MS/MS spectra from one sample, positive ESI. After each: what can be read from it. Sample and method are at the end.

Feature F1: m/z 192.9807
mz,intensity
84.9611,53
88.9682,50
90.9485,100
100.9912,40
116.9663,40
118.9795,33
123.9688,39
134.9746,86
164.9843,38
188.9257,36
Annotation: Reads as inorganic or metal-containing ion. A better scan would help confirm this. Confidence 0.78. tR 64 s.

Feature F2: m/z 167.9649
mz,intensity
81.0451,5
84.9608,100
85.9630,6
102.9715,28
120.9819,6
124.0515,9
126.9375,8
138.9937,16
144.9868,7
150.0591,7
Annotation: Reads as inorganic or metal-containing ion. Confidence 0.80. tR 65 s.

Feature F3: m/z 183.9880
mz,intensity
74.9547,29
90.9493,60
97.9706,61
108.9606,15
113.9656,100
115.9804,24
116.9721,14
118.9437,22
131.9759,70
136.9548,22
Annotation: Reads as inorganic or metal-containing ion. Confidence 0.80. tR 72 s.

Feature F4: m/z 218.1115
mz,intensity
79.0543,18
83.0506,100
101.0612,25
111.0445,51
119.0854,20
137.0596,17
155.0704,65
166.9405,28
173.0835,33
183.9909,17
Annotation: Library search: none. No confident formula. tR 74 s.

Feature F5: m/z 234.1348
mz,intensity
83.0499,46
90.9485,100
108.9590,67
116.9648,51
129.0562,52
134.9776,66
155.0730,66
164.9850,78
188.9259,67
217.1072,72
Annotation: Tentative composition C10H20NO5+. Some main peaks are unassigned, so the spectrum may be mixed. tR 75 s.

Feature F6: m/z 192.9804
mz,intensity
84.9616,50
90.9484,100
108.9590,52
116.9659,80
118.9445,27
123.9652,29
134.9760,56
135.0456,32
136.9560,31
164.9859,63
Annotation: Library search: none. Candidate ion formulas, none certain: C6H7ClO3P+, score 0.11. Neutral losses: CO to 164.9859. tR 94 s.

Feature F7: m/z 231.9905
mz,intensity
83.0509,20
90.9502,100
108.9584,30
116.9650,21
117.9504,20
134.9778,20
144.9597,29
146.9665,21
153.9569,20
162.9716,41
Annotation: Reads as inorganic or metal-containing ion. A better scan would help confirm this. Confidence 0.78. tR 97 s.

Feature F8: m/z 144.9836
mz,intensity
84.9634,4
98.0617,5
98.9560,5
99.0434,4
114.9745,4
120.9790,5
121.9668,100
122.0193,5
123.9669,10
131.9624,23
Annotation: Reads as inorganic or metal-containing ion. Confidence 0.80. tR 138 s.

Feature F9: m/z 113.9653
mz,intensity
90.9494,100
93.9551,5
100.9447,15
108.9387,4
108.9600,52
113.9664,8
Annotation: Likely iron adduct ion: FeC2H4NO+. A better scan would help confirm this. Confidence 0.91. tR 139 s.

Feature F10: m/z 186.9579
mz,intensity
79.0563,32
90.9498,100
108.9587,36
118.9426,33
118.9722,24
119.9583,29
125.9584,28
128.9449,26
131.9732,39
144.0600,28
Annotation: Reads as inorganic or metal-containing ion. A better scan would help confirm this. Confidence 0.78. tR 141 s.

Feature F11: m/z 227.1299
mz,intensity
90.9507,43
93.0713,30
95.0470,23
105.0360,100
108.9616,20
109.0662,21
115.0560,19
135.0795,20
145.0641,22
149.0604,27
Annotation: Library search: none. No confident formula. Low-mass fragments fit 109.0662 C7H9O+, 93.0713 C7H9+. tR 144 s.

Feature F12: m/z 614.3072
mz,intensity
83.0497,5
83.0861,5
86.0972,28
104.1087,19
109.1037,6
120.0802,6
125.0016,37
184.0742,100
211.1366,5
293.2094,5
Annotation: Tentative composition C28H50NNaO10P+. Another ion of the same compound would help confirm this. Confidence 0.83. tR 157 s.
Assigned peaks: m/z 120.0802 C8H10N+; m/z 104.1087 C5H14NO+; m/z 86.0972 C5H12N+; m/z 83.0861 C6H11+; m/z 83.0497 C5H7O+

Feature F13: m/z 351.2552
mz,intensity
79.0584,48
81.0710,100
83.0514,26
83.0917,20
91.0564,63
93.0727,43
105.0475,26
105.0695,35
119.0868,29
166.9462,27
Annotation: Tentative composition C21H35O4+. Some main peaks are unassigned, so the spectrum may be mixed. tR 184 s.

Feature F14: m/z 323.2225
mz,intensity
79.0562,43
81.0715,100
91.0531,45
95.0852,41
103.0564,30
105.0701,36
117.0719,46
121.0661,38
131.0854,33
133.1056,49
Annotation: Composition C19H31O4+; not identified further. Some main peaks are unassigned, so the spectrum may be mixed. tR 188 s.

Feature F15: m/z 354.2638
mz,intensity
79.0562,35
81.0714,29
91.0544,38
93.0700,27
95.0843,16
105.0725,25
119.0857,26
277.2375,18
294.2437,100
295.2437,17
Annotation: Tentative composition C20H36NO4+. Class: Fatty Acyls. Confidence 0.84. tR 190 s.
Assigned peaks: m/z 294.2437 C18H32NO2+ (loss of C2H4O2); m/z 277.2375 C15H33O4+ (loss of C5H3N); m/z 119.0857 C9H11+; m/z 95.0843 C7H11+; m/z 93.0700 C7H9+; m/z 91.0544 C7H7+; m/z 81.0714 C6H9+

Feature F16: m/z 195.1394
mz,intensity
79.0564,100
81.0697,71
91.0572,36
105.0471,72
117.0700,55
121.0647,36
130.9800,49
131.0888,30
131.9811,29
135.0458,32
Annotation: Tentative composition C12H19O2+. Some main peaks are unassigned, so the spectrum may be mixed. tR 196 s.

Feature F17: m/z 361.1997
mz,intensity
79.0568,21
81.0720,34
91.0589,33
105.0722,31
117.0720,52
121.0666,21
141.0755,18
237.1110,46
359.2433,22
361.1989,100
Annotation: Composition C21H29O5+; not identified further. A better scan would help confirm this. Some main peaks are unassigned, so the spectrum may be mixed. tR 198 s.

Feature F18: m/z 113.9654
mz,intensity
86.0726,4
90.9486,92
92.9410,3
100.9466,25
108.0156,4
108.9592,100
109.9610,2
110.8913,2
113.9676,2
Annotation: Likely iron adduct ion: FeC2H4NO+. Confidence 0.96. tR 200 s.

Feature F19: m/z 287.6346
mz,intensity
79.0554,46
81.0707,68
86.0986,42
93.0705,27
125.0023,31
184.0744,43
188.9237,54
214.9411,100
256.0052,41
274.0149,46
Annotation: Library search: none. No confident formula. Low-mass fragments fit 81.0707 C6H9+, 79.0554 C6H7+. tR 204 s.

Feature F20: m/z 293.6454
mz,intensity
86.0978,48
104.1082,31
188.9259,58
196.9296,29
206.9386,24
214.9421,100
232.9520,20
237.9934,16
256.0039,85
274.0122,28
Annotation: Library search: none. No confident formula. Low-mass fragments fit 86.0978 C5H12N+. tR 207 s.

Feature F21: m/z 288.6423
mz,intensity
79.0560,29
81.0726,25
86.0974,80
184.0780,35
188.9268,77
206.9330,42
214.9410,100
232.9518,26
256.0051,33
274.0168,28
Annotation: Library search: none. No confident formula. Low-mass fragments fit 86.0974 C5H12N+. Commonly read as 86.0974 (leucine or isoleucine immonium), though other structures fit. tR 212 s.

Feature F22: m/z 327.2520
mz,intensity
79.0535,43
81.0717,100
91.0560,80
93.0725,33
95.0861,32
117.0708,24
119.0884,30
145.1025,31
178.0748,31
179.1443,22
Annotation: Composition C19H35O4+; not identified further. A better scan would help confirm this. Some main peaks are unassigned, so the spectrum may be mixed. tR 214 s.

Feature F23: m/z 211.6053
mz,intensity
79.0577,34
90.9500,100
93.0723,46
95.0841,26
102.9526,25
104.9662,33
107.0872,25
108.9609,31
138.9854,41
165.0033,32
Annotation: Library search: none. No confident formula. tR 217 s.

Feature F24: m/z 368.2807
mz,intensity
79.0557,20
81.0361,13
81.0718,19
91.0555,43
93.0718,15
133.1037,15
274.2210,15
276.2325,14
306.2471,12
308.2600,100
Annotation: Composition C21H38NO4+; not identified further. A better scan would help confirm this. Confidence 0.97. tR 217 s.
Assigned peaks: m/z 308.2600 C19H34NO2+ (loss of C2H4O2); m/z 276.2325 C18H30NO+ (loss of C3H8O3); m/z 91.0555 C7H7+; m/z 79.0557 C6H7+

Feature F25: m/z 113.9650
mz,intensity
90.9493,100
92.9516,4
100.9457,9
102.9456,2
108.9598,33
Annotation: Likely iron adduct ion: FeC2H4NO+. A better scan would help confirm this. Confidence 0.94. tR 230 s.

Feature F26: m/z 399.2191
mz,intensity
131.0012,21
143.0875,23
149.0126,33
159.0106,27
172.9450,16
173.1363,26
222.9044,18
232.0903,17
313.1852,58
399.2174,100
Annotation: Tentative composition C24H31O5+. A better scan would help confirm this. Some main peaks are unassigned, so the spectrum may be mixed. tR 230 s.

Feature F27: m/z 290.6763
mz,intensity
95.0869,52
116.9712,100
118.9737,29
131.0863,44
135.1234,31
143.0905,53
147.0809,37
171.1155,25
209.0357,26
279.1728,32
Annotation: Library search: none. No confident formula. tR 265 s.

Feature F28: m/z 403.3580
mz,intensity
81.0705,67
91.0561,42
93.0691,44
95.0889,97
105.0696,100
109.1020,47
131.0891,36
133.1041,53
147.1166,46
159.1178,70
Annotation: Composition C27H47O2+; not identified further. Some main peaks are unassigned, so the spectrum may be mixed. tR 276 s.

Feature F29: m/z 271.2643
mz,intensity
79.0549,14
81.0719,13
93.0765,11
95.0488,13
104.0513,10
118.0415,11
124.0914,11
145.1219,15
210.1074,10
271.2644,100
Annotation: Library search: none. No confident formula. tR 281 s.

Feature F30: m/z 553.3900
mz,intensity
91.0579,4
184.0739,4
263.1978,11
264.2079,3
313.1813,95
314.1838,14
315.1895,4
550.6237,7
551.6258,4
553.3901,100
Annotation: Tentative composition C30H58NaO5S+. Confidence 0.67. tR 299 s.
Candidates for C30H58O5S [M+Na]+, with the chance of each: Didodecyl 3,3'-sulphinylbispropionate, CCCCCCCCCCCCOC(=O)CC[S+]([O-])CCC(=O)OCCCCCCCCCCCC, p=35%; none of these, p=65%
Assigned peaks: m/z 553.3901 C30H58NaO5S+ (precursor); m/z 263.1978 C15H28NaO2+; m/z 91.0579 C4H11S+

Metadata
Species: Mus musculus
Instrument: maXis
Health: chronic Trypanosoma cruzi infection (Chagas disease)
Material: heart tissue
Dataset: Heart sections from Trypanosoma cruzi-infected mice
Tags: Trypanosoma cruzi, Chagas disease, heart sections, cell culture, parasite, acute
